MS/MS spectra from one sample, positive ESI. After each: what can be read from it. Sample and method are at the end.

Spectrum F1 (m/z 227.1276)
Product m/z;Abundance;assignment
79.0563;8;
81.0698;9;C6H9+
91.0548;16;C7H7+
95.0839;11;C7H11+
105.0710;16;C8H9+
107.0852;18;C8H11+
109.0662;21;C7H9O+
111.0455;18;C6H7O2+
111.0807;12;C7H11O+
113.0587;12;C6H9O2+
117.0590;8;
121.1017;43;
123.0807;100;
125.0596;15;C7H9O2+
137.0968;17;
139.1101;19;C9H15O+ (C3H4O3 lost)
149.0955;11;C10H13O+ (C2H6O3 lost)
165.0877;9;
Result: Likely formula C12H18O4 ([M+H]+, ion C12H19O4+). Confidence 0.80. Retention 583 s.

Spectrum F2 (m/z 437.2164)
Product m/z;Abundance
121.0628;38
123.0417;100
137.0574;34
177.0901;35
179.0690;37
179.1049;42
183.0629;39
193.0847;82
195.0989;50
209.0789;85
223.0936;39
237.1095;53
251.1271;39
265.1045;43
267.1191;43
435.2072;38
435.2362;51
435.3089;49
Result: Likely formula C21H34O8 ([M+Na]+, ion C21H34NaO8+). A better scan would help confirm this. Confidence 0.75. Retention 764 s.

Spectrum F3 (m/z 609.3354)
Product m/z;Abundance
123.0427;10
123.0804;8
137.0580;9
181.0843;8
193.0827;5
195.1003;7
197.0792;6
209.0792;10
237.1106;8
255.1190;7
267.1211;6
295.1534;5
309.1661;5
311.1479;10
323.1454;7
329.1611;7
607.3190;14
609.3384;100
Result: Tentative formulas, best first: C34H50NaO8+ (score 0.09, explains 100%). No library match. Retention 556 s.

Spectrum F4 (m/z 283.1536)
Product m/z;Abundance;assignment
95.0851;37;C7H11+
97.0654;32;C6H9O+
99.0798;18;C6H11O+
105.0696;28;C8H9+
107.0851;25;C8H11+
109.0656;24;C7H9O+
109.1018;52;C8H13+
111.0799;19;C7H11O+
113.0602;16;C6H9O2+
119.0858;30;C9H11+
121.1008;55;
123.0804;100;
125.0945;16;C8H13O+
137.0968;36;
149.1333;23;C11H17+
151.0758;21;C9H11O2+
207.0988;17;
223.0954;17;
Result: [M+H]+ of C15H22O5, probably artemisinin, CC1CCC2C(C)C(=O)OC3OC4(C)CCC1C32OO4. Confidence 0.72. Retention 583 s.
Structure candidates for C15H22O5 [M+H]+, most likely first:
- artemisinin, CC1CCC2C(C)C(=O)OC3OC4(C)CCC1C32OO4 (0.72)
- CC1CCC2CC(=O)OC3(C)OC4(C)CCC1C23OO4 (0.05)
- CC1CCC23OOC(C)(O2)C2OC3(C1)C(C)C(=O)C2C (0.04)
- CC1COC2OC3(C)CCC4C(C)C(=O)CC1C24OO3 (0.03)
- not listed (0.16)

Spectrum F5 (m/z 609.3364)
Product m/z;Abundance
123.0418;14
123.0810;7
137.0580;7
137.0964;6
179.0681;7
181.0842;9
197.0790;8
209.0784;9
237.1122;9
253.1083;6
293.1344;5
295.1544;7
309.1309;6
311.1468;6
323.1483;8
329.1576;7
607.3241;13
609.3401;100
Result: Tentative formulas, best first: C34H50NaO8+ (score 0.09, explains 100%). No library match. Retention 523 s.

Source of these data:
Mass spectrometer: maXis
Run type: blank
Method: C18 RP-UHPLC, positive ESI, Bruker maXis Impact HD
Title: feeding study
Keywords: human, fecal, swab wash test
Accession: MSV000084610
